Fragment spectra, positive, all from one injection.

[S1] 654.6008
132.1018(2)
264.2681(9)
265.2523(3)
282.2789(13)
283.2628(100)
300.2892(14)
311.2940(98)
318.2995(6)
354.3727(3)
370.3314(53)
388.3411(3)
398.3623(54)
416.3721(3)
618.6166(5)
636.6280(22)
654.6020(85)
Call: C40H80NO5+; most likely C40H79NO5 as [M+H]+. No structure assigned. Class: Fatty Acyls. Confidence 0.71. Elutes at 3816 s.
Possible structures for C40H79NO5 [M+H]+ (probability): CCCCCCCCCCCCCCCCCC(=O)OCCN(CCO)CCOC(=O)CCCCCCCCCCCCCCC (in silico), p=0.22 | none of these, p=0.78

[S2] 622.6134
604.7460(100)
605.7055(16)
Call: Tentative composition C40H80NO3+. This ion alone may not settle the call. Elutes at 3818 s.

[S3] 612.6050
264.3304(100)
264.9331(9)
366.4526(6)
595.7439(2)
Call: Tentative composition C42H78NO+. This ion alone may not settle the call. Some main peaks are unassigned, so the spectrum may be mixed. Elutes at 3819 s.

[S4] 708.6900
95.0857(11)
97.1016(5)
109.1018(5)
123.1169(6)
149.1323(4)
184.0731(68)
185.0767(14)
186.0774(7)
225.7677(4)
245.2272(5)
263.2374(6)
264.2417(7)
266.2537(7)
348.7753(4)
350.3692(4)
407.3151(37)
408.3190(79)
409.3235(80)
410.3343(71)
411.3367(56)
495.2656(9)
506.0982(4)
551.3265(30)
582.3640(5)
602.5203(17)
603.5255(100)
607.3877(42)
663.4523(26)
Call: Fragments with one fitting formula: 123.1169 C9H15+, 109.1018 C8H13+, 97.1016 C7H13+, 95.0857 C7H11+. Elutes at 3821 s.

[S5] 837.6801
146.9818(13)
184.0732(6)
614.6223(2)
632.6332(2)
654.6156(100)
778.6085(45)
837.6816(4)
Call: Mass differences fit C3H9N to 778.6085. Likely the lipid SM 42:1;O2 (C47H95N2O6P, [M+Na]+). Confidence 0.83. Elutes at 3825 s.

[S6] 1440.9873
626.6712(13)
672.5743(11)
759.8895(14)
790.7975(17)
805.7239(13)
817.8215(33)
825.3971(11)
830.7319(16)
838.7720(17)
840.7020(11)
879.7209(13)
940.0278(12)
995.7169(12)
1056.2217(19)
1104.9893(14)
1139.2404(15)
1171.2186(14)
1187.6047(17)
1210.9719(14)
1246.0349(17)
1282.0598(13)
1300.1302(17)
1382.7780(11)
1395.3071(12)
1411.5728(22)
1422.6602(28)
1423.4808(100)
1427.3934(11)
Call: Tentative composition C79H144NO17P2+. Some main peaks are unassigned, so the spectrum may be mixed. Elutes at 3830 s.

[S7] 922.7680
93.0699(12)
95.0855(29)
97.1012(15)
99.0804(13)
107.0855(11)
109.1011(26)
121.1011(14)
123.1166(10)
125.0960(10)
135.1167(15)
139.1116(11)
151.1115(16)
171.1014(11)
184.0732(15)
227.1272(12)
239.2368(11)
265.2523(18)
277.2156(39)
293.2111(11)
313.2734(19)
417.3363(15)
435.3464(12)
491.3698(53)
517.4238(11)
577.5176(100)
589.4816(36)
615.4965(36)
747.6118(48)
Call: Fragments with one fitting formula: 135.1167 C10H15+, 123.1166 C9H15+, 121.1011 C9H13+, 109.1011 C8H13+, 107.0855 C8H11+, 97.1012 C7H13+, 95.0855 C7H11+, 93.0699 C7H9+. Elutes at 3831 s.

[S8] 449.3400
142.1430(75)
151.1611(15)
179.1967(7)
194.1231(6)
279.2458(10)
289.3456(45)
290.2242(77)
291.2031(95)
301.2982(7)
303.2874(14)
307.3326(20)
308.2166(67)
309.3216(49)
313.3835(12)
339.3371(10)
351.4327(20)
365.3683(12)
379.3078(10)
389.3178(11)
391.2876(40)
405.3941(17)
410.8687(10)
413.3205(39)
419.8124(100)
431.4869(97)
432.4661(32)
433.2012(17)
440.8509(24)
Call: Mass differences fit 2 H2O to 413.3205, C2H4O2 to 389.3178. Elutes at 3835 s.

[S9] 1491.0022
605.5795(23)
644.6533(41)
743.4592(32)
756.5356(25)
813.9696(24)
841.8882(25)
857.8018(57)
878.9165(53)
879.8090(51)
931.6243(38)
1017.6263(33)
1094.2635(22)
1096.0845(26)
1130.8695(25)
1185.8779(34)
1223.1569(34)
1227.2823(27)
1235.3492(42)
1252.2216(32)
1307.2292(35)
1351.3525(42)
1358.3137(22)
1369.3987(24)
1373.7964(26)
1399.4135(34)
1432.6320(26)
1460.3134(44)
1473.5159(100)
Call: Tentative composition C83H146NO17P2+. Some main peaks are unassigned, so the spectrum may be mixed. Elutes at 3837 s.

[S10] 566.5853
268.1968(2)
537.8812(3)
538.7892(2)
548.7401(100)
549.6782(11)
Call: The ion is C37H76NO2+. A better scan would help confirm this. Some main peaks are unassigned, so the spectrum may be mixed. Elutes at 3848 s.

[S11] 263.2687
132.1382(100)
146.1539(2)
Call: Tentative composition C14H35N2O2+. Confidence 0.74. Elutes at 3850 s.

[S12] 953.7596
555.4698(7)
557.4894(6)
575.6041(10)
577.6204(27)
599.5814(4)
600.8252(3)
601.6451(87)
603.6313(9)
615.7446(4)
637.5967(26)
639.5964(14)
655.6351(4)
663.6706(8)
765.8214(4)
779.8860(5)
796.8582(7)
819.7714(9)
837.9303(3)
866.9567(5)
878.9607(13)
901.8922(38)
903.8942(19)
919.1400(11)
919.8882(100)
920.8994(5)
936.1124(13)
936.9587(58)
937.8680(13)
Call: Tentative composition C63H101O6+. A better scan would help confirm this. Some main peaks are unassigned, so the spectrum may be mixed. Elutes at 3852 s.

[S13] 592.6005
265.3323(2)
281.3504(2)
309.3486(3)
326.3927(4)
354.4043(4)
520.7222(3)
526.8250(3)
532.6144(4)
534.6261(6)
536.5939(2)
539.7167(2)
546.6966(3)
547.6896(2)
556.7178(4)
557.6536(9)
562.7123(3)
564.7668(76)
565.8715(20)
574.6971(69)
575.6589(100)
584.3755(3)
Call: The ion is C39H78NO2+. A better scan would help confirm this. Elutes at 3853 s.

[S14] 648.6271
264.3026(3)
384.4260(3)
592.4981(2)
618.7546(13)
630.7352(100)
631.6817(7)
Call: The ion is C42H82NO3+. A better scan would help confirm this. Some main peaks are unassigned, so the spectrum may be mixed. Elutes at 3878 s.

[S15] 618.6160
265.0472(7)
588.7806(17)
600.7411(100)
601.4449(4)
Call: The ion is C41H80NO2+. A better scan would help confirm this. Some main peaks are unassigned, so the spectrum may be mixed. Elutes at 3880 s.

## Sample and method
Organism or sample type: Mus musculus; MERS coronavirus
MS platform: LTQ Orbitrap Velos
Study design: Lipidomics of lungs from hDPP4 transgenic mice infected with mouse-adapted icMERS-CoV at two doses, compared with mock-infected controls, sampled on days 2, 4 and 7. The study is part of a multi-omics compendium of host responses to viral infection.
Material: lung
Strain: C57BL/6J-hDPP4
Method: lipidomics LC-MS/MS positive mode, LTQ Orbitrap Velos, HSS T3
Dose: 5x10^6 pfu
Treatment: icMERS-CoV MA1 infection, 5x10^6 pfu
Time: day 4
Data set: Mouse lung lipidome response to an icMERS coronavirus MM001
